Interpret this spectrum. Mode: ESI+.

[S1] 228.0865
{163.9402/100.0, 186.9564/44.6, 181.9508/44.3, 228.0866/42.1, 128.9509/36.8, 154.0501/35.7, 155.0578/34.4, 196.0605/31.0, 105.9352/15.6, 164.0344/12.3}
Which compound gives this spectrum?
Ion formula probably C10H14NO5+. The call may need more than this one scan. Some main peaks are unassigned, so the spectrum may be mixed. tR 367 s.

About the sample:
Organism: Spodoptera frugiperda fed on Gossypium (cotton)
Mass spectrometer: Q Exactive
Preparation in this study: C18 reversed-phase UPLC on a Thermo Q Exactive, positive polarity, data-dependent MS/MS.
Material: larval faeces
Method: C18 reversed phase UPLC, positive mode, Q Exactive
Project: Massive Cotton pos gutcontent faeces
